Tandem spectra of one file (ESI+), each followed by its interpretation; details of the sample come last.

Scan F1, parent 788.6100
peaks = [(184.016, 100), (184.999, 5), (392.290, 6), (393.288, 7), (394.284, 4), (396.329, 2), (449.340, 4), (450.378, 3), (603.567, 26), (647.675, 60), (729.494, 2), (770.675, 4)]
Ion formula probably C44H87NO8P+. A better scan would help confirm this. Estimated probability 0.52. Eluted at 60.1 min.
Annotated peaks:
  184.016: C7H7NO3P+
  184.999: C7H6O4P+
  392.290: C20H43NO4P+

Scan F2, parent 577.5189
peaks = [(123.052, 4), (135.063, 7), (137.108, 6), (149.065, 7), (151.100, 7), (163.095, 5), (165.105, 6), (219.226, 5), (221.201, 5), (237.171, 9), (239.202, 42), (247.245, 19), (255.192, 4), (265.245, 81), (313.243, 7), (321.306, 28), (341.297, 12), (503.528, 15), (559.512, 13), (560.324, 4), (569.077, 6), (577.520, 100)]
The ion is C37H69O4+. A better scan would help confirm this. Eluted at 61.7 min.

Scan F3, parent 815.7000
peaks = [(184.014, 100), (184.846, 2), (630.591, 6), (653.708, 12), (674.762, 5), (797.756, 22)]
Ion formula probably C47H96N2O6P+. Eluted at 60.1 min.

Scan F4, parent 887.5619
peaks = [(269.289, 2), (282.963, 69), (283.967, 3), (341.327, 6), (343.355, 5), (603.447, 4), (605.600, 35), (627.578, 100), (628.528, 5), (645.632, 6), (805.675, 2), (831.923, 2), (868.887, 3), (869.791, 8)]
Ion formula probably C47H84O13P+. A better scan would help confirm this. Estimated probability 0.73. Eluted at 61.8 min.
Annotated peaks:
  343.355: C22H47O2+
  605.600: C44H77+

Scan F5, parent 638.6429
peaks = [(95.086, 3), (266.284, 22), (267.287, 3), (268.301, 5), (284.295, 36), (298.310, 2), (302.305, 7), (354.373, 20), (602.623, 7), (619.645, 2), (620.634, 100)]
Probably Cer 41:0;O2, C41H83NO3, as [M+H]+. Estimated probability 0.82. Eluted at 60.6 min.
Annotated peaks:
  266.284: C18H36N+
  268.301: C18H38N+
  284.295: C18H38NO+
  302.305: C18H40NO2+
  354.373: C23H48NO+
  602.623: C41H80NO+ loss of 2 H2O
  620.634: C41H82NO2+ loss of H2O

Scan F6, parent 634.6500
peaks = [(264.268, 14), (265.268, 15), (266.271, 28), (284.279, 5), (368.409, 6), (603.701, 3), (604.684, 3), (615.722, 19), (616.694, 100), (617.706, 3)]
Likely inorganic or metal-containing ion. A better scan would help confirm this. Estimated probability 0.77. Eluted at 60.8 min.

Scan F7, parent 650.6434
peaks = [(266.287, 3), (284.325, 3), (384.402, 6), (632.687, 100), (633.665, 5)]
Ion formula probably C42H84NO3+. Much of the strong signal is not assigned to this ion. Eluted at 60.7 min.

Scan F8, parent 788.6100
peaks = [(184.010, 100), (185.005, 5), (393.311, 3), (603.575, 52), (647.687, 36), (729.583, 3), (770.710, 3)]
Ion formula probably C44H87NO8P+. A better scan would help confirm this. Eluted at 61.1 min.

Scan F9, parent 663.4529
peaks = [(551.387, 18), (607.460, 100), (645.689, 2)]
The ion is C42H64O4P+. A better scan would help confirm this. Eluted at 61.5 min.

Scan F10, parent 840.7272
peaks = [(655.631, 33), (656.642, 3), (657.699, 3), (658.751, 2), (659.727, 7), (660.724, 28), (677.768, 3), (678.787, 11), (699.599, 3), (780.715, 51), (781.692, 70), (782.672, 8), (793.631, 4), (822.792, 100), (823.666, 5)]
Ion formula probably C50H98NO8+. Eluted at 60.8 min.

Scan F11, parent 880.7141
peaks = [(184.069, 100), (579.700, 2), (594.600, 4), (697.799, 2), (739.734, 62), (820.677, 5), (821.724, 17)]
The ion is C52H99NO7P+. A better scan would help confirm this. Eluted at 61.0 min.

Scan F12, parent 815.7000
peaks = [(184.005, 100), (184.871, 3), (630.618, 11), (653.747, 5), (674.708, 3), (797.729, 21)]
Ion formula probably C47H96N2O6P+. A better scan would help confirm this. Eluted at 61.1 min.

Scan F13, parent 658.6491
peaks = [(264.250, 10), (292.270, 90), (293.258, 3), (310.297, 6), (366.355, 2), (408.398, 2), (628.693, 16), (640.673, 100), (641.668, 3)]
The ion is C44H84NO2+. A better scan would help confirm this. Much of the strong signal is not assigned to this ion. Eluted at 60.2 min.

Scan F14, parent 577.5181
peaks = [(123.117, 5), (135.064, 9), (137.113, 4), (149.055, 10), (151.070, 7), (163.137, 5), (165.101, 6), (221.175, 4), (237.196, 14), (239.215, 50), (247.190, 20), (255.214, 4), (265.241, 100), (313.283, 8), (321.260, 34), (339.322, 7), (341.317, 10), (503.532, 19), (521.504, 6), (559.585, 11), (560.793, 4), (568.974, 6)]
The ion is C37H69O4+. A better scan would help confirm this. Much of the strong signal is not assigned to this ion. Eluted at 60.6 min.

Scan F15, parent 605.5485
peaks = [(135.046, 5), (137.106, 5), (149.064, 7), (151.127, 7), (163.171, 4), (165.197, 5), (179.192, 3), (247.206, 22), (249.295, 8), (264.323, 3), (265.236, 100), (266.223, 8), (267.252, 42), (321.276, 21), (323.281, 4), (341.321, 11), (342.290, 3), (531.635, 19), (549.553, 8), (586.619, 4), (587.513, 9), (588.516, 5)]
The ion is C39H73O4+. A better scan would help confirm this. Eluted at 60.4 min.

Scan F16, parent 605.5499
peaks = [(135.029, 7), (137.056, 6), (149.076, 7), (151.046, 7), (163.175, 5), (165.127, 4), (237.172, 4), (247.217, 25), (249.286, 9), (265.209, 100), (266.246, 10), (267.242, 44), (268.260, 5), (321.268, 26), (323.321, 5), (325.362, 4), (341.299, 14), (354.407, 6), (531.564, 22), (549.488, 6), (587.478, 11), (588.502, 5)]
The ion is C39H73O4+. A better scan would help confirm this. Much of the strong signal is not assigned to this ion. Eluted at 61.4 min.

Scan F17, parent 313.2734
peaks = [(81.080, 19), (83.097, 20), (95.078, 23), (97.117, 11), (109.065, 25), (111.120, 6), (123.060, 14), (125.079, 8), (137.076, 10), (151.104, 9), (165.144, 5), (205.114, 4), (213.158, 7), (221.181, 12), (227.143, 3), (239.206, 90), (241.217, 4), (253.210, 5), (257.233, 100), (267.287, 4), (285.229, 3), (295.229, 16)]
Ion formula probably C19H37O3+. Much of the strong signal is not assigned to this ion. Eluted at 60.3 min.

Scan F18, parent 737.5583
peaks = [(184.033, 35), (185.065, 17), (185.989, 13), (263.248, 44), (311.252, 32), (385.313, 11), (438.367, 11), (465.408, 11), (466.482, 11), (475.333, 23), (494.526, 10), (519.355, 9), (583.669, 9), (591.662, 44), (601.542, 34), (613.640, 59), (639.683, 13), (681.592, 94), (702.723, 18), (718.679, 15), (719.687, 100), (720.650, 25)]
Ion formula probably C42H78N2O6P+. A better scan would help confirm this. Much of the strong signal is not assigned to this ion. Eluted at 61.7 min.

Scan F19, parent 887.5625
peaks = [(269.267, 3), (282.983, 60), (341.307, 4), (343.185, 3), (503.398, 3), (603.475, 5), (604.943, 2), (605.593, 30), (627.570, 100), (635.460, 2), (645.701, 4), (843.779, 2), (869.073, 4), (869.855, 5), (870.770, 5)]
Tentatively the lipid PI 38:4 (C47H83O13P, [M+H]+). A better scan would help confirm this. Estimated probability 0.64. Eluted at 60.7 min.
Annotated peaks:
  603.475: C34H68O6P+
  627.570: C42H75O3+

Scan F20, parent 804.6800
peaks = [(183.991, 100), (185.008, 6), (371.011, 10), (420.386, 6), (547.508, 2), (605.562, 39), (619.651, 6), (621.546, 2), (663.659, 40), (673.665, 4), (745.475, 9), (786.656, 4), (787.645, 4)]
Ion formula probably C46H95NO7P+. Eluted at 60.9 min.

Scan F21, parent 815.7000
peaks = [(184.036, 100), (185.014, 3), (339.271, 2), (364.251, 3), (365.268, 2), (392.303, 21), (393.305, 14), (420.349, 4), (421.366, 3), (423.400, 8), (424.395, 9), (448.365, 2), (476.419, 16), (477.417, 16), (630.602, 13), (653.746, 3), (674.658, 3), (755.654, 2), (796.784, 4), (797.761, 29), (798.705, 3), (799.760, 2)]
Ion formula probably C47H96N2O6P+. Estimated probability 0.75. Eluted at 62.1 min.
Annotated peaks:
  184.036: C4H11NO5P+
  423.400: C31H51+
  424.395: C30H50N+

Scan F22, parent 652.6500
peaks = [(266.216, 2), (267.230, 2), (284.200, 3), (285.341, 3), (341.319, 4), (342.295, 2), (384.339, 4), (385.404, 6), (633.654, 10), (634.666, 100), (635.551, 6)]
Ion formula probably C42H84NO3+. The selected precursor is its M+2 isotope peak. Eluted at 60.8 min.

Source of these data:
Source: Homo sapiens
Acquired on: LTQ Orbitrap Velos
Preparation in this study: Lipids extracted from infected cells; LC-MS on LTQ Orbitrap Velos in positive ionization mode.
Material: cells
Time: 48 h post-infection
Strain: 2B4
Dose: MOI 5
Method: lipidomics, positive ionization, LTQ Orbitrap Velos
Treatment: icSARS-CoV infection
Dataset: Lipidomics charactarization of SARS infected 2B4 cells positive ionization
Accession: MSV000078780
